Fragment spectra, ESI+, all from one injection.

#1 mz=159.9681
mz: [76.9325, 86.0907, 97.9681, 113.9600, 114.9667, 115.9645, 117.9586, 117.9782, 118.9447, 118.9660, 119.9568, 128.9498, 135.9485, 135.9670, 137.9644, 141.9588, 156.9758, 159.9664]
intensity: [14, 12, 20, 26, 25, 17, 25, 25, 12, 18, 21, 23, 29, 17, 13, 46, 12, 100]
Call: Likely inorganic or metal-containing ion. Estimated probability 0.65. Eluted at 14.7 min.

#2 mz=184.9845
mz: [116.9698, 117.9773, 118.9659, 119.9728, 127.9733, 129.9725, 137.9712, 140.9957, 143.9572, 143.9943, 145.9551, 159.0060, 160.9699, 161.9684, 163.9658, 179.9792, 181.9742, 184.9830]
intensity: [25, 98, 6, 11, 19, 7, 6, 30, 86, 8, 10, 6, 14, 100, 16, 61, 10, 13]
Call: Likely inorganic or metal-containing ion. Estimated probability 0.80. Eluted at 14.7 min.

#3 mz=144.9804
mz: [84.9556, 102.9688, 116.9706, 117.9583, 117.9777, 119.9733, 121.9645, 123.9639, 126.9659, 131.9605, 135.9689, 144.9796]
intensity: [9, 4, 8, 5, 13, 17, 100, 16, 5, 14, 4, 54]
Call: Likely inorganic or metal-containing ion. Estimated probability 0.80. Eluted at 14.7 min.

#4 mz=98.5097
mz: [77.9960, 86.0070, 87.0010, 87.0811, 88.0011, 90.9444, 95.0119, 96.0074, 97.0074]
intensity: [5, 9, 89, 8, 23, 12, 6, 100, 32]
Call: Not annotated. Eluted at 14.7 min.

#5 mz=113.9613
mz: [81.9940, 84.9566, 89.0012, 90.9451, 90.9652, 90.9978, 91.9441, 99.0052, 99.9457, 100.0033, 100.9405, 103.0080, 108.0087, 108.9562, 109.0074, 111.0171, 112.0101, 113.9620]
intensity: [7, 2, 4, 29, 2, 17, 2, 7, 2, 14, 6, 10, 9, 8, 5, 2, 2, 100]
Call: Likely inorganic or metal-containing ion. This scan alone may not settle the call. Estimated probability 0.64. Eluted at 14.7 min.

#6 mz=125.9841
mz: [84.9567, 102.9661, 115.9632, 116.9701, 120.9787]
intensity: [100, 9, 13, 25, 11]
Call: Likely inorganic or metal-containing ion. Estimated probability 0.80. Eluted at 14.7 min.

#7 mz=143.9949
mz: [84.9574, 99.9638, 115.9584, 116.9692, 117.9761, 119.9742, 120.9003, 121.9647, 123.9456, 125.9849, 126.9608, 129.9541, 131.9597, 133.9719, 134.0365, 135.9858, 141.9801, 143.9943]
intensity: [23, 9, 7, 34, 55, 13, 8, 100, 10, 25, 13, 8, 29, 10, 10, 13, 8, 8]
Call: Likely inorganic or metal-containing ion. Estimated probability 0.80. Eluted at 14.7 min.

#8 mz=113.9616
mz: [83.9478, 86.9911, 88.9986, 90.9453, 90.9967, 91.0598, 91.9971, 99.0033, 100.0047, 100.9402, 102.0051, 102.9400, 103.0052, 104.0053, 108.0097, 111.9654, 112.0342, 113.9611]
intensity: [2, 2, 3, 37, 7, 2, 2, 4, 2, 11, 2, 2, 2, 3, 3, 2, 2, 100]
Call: Likely inorganic or metal-containing ion. This scan alone may not settle the call. Estimated probability 0.73. Eluted at 14.8 min.

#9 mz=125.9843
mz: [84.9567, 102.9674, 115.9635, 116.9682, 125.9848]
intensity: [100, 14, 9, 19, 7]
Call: Likely inorganic or metal-containing ion. Estimated probability 0.80. Eluted at 14.8 min.

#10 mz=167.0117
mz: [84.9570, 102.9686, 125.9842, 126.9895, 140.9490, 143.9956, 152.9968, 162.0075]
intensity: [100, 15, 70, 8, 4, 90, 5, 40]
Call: Likely inorganic or metal-containing ion. Estimated probability 0.80. Eluted at 14.8 min.

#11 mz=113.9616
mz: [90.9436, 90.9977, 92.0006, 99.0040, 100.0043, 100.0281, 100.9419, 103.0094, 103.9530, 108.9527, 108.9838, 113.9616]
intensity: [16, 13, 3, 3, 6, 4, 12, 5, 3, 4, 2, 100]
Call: Likely inorganic or metal-containing ion. This scan alone may not settle the call. Estimated probability 0.68. Eluted at 14.8 min.

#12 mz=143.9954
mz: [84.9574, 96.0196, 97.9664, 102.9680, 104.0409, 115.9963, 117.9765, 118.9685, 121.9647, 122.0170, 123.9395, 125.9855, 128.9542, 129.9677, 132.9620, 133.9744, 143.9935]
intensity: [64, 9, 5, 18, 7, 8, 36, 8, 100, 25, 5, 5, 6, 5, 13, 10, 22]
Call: Likely inorganic or metal-containing ion. Estimated probability 0.80. Eluted at 14.8 min.

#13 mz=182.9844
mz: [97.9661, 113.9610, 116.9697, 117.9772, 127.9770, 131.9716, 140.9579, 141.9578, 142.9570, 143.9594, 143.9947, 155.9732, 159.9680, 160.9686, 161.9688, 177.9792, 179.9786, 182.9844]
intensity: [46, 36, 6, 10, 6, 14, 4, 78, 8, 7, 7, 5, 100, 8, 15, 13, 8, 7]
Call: Likely inorganic or metal-containing ion. Estimated probability 0.80. Eluted at 14.8 min.

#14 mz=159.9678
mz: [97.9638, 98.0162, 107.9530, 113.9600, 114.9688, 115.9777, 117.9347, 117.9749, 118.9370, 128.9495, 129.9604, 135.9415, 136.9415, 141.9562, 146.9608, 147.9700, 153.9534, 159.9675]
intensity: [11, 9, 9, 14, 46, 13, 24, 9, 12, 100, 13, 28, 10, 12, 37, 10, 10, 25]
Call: Likely inorganic or metal-containing ion. Estimated probability 0.80. Eluted at 14.8 min.

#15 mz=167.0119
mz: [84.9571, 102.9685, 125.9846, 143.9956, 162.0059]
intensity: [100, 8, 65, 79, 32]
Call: Likely inorganic or metal-containing ion. Estimated probability 0.80. Eluted at 14.8 min.

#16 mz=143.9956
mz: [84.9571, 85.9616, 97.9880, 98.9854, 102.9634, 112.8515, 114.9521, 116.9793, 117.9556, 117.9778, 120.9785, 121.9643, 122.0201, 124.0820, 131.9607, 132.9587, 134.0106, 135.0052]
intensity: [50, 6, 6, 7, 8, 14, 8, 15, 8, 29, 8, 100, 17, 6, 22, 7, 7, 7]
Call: Likely inorganic or metal-containing ion. Estimated probability 0.80. Eluted at 14.8 min.

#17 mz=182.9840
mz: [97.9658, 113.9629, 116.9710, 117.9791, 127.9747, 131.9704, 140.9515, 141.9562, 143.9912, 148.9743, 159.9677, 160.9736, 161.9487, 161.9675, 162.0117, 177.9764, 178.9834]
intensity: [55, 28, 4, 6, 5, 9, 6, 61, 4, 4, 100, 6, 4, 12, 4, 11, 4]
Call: Likely inorganic or metal-containing ion. Estimated probability 0.80. Eluted at 14.8 min.

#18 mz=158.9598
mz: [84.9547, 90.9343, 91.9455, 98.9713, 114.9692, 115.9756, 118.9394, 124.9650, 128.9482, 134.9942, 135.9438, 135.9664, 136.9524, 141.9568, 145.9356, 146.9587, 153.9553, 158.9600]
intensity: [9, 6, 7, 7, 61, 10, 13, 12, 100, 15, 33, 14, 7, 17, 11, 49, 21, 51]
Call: Likely inorganic or metal-containing ion. Estimated probability 0.80. Eluted at 14.8 min.

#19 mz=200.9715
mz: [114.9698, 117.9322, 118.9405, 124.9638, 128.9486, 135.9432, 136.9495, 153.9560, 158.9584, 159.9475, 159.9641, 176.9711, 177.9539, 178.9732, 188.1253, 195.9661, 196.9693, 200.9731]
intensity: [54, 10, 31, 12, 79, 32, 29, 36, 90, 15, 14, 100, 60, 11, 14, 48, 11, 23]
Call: Likely inorganic or metal-containing ion. Estimated probability 0.80. Eluted at 14.8 min.

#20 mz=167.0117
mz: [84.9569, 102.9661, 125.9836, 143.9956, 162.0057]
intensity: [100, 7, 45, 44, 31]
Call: Likely inorganic or metal-containing ion. Estimated probability 0.80. Eluted at 14.8 min.

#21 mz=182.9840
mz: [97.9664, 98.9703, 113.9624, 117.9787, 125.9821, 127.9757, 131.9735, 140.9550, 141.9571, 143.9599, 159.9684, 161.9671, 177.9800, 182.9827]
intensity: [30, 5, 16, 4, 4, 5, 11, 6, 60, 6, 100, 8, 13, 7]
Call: Likely inorganic or metal-containing ion. Estimated probability 0.80. Eluted at 14.8 min.

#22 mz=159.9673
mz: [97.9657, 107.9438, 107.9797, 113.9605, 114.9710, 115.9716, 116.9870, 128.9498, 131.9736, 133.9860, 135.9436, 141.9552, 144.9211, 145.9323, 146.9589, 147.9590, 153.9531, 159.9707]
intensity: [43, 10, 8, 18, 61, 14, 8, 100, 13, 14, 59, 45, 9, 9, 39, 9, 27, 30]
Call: Likely inorganic or metal-containing ion. Estimated probability 0.80. Eluted at 14.8 min.

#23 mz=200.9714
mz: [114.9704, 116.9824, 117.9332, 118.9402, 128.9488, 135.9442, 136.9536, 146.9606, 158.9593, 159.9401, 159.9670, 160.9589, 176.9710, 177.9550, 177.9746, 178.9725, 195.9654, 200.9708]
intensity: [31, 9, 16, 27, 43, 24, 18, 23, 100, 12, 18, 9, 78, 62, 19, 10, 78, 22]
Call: Likely inorganic or metal-containing ion. Estimated probability 0.80. Eluted at 14.8 min.

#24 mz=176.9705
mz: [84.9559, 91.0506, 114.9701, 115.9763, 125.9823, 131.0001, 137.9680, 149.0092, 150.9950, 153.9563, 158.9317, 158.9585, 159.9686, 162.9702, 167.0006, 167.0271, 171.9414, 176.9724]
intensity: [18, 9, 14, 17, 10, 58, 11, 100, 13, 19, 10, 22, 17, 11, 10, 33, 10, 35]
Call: Ion formula probably CH7O6P2+. This scan alone may not settle the call. Some main peaks are unassigned, so the spectrum may be mixed. Eluted at 14.8 min.

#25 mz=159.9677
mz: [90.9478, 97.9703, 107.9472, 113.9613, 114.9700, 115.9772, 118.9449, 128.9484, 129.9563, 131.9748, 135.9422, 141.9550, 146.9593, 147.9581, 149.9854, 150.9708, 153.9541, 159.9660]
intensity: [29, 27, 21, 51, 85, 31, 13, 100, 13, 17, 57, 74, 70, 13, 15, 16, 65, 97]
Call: Likely inorganic or metal-containing ion. Estimated probability 0.80. Eluted at 14.9 min.

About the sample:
Organism: Mus musculus
MS platform: maXis
Preparation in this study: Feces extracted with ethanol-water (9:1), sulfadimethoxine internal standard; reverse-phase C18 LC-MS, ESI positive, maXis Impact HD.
This injection: health: NASH, HCC, no IgA; material: feces; strain: C57Bl/6; antibiotics: none; time: 11 months; method: reverse phase C18, ESI positive, maXis Impact HD; extract: ethanol-water (9:1); genotype: Iga knockout; treatment: high-fat diet
Data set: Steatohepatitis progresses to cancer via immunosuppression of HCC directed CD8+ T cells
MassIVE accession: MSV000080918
